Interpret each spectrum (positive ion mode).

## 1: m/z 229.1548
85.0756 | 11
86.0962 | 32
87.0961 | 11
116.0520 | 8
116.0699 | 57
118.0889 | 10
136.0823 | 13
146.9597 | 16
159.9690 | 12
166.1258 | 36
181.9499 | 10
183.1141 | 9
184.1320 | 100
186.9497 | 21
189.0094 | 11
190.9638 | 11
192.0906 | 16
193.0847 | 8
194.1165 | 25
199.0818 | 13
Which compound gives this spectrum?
Likely formula C11H20N2O3 ([M+H]+, ion C11H21N2O3+). Class: Carboxylic acids and derivatives. (p = 0.74). Elutes at 89 s.
Fragment ions: 194.1165: C11H16NO2+ (loss of H2O + NH3); 184.1320: C10H18NO2+ (loss of CH3NO); 116.0699: C5H10NO2+ (loss of C6H11NO); 86.0962: C5H12N+ (loss of C6H9NO3); 85.0756: C4H9N2+ (loss of C7H12O3)

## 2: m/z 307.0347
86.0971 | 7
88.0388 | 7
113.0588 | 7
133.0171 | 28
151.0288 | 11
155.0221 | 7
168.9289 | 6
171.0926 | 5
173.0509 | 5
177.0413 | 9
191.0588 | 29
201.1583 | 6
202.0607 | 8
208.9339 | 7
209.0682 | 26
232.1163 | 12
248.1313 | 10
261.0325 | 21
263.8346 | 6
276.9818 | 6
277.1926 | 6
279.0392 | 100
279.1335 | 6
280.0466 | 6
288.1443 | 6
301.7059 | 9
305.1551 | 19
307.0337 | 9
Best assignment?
Precursor loses CO to 279.0392. By mass alone: 88.0388 C3H6NO2+, 86.0971 C5H12N+. Formula: undetermined. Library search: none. Elutes at 47 s.

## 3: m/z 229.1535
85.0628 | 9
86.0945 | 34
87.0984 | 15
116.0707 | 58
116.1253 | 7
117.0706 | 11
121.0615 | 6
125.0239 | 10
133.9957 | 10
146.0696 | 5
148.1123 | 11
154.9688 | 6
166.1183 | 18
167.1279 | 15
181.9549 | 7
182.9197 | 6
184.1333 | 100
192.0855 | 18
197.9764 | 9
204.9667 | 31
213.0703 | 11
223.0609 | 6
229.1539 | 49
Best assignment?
Likely formula C11H20N2O3 ([M+H]+, ion C11H21N2O3+). Class: Carboxylic acids and derivatives. A better scan would help confirm this. (p = 0.79). Elutes at 97 s.
Fragment ions: 229.1539: C11H21N2O3+ (precursor); 184.1333: C10H18NO2+ (loss of CH3NO); 148.1123: C10H14N+ (loss of CH7NO3); 125.0239: C6H5O3+ (loss of C5H16N2); 121.0615: C3H9N2O3+ (loss of C8H12); 117.0706: C9H9+ (loss of C2H12N2O3); 116.0707: C5H10NO2+ (loss of C6H11NO)

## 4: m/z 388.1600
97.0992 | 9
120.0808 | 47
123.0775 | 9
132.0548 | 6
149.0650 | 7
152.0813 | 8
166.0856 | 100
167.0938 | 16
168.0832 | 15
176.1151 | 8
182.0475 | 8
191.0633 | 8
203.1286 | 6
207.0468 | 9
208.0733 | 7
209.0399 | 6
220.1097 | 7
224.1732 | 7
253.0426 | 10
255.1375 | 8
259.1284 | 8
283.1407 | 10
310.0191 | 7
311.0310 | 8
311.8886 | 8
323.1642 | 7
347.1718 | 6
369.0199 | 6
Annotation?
By mass alone: 132.0548 C7H6N3+, 120.0808 C8H10N+. Commonly read as 120.0808 (phenylalanine immonium), though other structures fit. Formula: undetermined. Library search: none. Elutes at 46 s.

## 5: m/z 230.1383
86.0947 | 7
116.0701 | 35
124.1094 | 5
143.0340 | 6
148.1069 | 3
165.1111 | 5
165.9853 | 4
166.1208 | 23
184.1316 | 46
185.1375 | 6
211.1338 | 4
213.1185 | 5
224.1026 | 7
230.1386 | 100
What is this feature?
Likely formula C11H19NO4 ([M+H]+, ion C11H20NO4+). Class: Carboxylic acids and derivatives. A better scan would help confirm this. (p = 0.90). Elutes at 87 s.
Fragment ions: 230.1386: C11H20NO4+ (precursor); 184.1316: C10H18NO2+ (loss of CH2O2); 165.1111: C7H17O4+ (loss of C4H3N); 143.0340: C6H7O4+ (loss of C5H13N); 116.0701: C5H10NO2+ (loss of C6H10O2)

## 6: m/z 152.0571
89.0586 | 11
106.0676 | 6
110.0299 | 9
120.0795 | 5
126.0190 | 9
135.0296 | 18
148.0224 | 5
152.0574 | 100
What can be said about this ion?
Best ion formula, uncertain: C5H6N5O+. Elutes at 32 s.

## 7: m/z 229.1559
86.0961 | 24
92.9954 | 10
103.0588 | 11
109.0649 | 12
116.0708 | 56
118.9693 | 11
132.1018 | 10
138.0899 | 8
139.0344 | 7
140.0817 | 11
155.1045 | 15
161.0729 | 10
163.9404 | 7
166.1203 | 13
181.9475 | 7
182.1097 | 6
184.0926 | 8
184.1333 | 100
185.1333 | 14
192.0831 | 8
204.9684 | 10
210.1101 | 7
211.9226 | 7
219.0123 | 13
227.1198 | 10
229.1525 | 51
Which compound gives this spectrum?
Likely formula C11H20N2O3 ([M+H]+, ion C11H21N2O3+). Class: Carboxylic acids and derivatives. A better scan would help confirm this. (p = 0.77). Elutes at 95 s.
Fragment ions: 229.1525: C11H21N2O3+ (precursor); 184.1333: C10H18NO2+ (loss of CH3NO); 132.1018: C6H14NO2+ (loss of C5H7NO); 116.0708: C5H10NO2+ (loss of C6H11NO); 109.0649: C7H9O+ (loss of C4H12N2O2); 86.0961: C5H12N+ (loss of C6H9NO3)

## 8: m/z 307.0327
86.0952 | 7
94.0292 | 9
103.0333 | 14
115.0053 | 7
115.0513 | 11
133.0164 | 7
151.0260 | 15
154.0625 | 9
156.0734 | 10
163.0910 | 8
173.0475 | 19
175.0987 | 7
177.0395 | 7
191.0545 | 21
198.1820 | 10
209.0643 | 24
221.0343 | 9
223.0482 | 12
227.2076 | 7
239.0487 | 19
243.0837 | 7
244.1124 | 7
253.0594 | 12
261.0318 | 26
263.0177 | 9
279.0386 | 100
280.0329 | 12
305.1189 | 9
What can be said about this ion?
Precursor loses CO to 279.0386. By mass alone: 94.0292 C5H4NO+, 86.0952 C5H12N+. Formula: undetermined. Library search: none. Elutes at 50 s.

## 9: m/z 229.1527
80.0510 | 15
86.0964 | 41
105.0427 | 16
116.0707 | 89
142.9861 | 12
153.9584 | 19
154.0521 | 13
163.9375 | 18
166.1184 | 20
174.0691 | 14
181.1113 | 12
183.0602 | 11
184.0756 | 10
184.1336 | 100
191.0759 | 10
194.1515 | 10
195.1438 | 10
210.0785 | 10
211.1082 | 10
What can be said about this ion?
By mass alone: 86.0964 C5H12N+. Formula: undetermined. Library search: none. Elutes at 98 s.

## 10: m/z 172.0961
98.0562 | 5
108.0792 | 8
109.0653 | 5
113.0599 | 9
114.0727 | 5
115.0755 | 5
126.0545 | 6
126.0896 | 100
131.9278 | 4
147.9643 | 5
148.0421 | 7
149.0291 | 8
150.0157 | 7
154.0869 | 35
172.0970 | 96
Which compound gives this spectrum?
The ion is C8H14NO3+. A better scan would help confirm this. Elutes at 53 s.

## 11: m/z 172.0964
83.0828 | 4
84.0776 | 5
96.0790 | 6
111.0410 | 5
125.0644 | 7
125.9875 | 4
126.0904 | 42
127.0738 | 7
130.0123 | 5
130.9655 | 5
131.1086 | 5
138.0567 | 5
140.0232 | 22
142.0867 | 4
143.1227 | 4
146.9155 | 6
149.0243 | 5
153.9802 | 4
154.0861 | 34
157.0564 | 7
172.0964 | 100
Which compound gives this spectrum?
Likely formula C8H13NO3 ([M+H]+, ion C8H14NO3+). Elutes at 54 s.

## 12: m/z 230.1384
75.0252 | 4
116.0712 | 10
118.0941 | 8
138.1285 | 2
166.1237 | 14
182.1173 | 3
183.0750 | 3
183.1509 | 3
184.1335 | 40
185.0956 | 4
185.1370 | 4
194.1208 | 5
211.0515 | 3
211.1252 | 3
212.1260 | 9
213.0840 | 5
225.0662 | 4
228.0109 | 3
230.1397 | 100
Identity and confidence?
Likely formula C11H19NO4 ([M+H]+, ion C11H20NO4+). Class: Carboxylic acids and derivatives. A better scan would help confirm this. (p = 0.90). Elutes at 80 s.
Fragment ions: 230.1397: C11H20NO4+ (precursor); 184.1335: C10H18NO2+ (loss of CH2O2); 182.1173: C10H16NO2+ (loss of CH4O2); 116.0712: C5H10NO2+ (loss of C6H10O2)
Structure candidates for C11H19NO4 [M+H]+, most likely first: 1-(5-carboxypentyl)pyrrolidine-2-carboxylic acid, O=C(O)CCCCCN1CCCC1C(=O)O, p=0.44; CC(C)CC(C(=O)O)N1CCCC1C(=O)O, p=0.04; other, p=0.52

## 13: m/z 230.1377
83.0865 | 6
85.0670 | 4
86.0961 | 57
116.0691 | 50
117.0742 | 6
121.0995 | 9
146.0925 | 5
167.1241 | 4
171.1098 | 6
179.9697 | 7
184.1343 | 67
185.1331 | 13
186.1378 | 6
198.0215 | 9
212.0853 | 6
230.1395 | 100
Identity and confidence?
The ion is C11H20NO4+. A better scan would help confirm this. Elutes at 98 s.

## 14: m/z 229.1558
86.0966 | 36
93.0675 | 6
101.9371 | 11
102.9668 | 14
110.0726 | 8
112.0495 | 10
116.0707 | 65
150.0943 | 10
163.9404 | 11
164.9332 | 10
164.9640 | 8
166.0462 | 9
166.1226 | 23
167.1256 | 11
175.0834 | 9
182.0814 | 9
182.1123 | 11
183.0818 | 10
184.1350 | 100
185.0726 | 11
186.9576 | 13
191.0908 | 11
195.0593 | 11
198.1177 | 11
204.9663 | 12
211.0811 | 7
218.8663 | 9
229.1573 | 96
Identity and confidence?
Precursor loses CH3NO to 184.1350. By mass alone: 166.1226 C10H16NO+, 116.0707 C5H10NO2+, 86.0966 C5H12N+. Commonly read as 86.0966 (leucine or isoleucine immonium), though other structures fit. Formula: undetermined. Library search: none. Elutes at 93 s.

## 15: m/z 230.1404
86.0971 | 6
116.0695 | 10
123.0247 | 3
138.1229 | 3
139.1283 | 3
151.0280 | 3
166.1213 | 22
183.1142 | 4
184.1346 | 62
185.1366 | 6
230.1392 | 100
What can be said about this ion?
Precursor loses CH2O2 to 184.1346. By mass alone: 86.0971 C5H12N+. Formula: undetermined. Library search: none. Elutes at 85 s.

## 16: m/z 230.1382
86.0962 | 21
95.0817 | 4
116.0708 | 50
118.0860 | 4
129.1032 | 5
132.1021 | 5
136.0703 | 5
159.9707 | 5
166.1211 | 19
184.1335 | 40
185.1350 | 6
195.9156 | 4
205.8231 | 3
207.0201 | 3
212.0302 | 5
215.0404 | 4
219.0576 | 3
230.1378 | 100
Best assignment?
Likely formula C11H19NO4 ([M+H]+, ion C11H20NO4+). Class: Carboxylic acids and derivatives. A better scan would help confirm this. (p = 0.91). Elutes at 96 s.
Fragment ions: 230.1378: C11H20NO4+ (precursor); 184.1335: C10H18NO2+ (loss of CH2O2); 132.1021: C6H14NO2+ (loss of C5H6O2); 118.0860: C5H12NO2+ (loss of C6H8O2); 116.0708: C5H10NO2+ (loss of C6H10O2); 86.0962: C5H12N+ (loss of C6H8O4)

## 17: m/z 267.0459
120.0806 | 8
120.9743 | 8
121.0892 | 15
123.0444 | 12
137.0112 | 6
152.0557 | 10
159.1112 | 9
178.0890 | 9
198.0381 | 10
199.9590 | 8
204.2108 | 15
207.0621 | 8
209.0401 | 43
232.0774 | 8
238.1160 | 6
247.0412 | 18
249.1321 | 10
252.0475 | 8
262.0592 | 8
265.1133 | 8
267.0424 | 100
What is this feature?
By mass alone: 123.0444 C7H7O2+. Formula: undetermined. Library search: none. Elutes at 46 s.

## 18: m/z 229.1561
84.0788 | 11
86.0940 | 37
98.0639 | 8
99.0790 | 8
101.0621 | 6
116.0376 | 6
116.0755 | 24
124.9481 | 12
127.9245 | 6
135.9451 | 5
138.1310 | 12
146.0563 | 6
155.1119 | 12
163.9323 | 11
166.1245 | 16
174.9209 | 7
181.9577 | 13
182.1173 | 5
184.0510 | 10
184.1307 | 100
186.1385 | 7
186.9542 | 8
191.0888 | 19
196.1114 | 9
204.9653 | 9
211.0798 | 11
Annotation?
The ion is C11H21N2O3+. A better scan would help confirm this. Much of the strong signal is not assigned to this ion. Elutes at 94 s.

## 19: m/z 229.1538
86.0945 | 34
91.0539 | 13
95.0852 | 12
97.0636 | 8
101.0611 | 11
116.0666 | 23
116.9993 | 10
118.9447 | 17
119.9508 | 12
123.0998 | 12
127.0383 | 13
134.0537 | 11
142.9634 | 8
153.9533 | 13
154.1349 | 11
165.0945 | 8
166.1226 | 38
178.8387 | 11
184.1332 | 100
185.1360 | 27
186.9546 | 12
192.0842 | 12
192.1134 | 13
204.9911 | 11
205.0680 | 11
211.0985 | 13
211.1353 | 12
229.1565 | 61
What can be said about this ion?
Precursor loses CH3NO to 184.1332. By mass alone: 95.0852 C7H11+. Formula: undetermined. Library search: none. Elutes at 92 s.

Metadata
Source: Homo sapiens
Acquired on: maXis
Study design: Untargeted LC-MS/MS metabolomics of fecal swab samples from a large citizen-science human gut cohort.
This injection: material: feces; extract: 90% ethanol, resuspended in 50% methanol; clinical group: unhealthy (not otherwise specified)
Data set: AmericanGut3K dataset
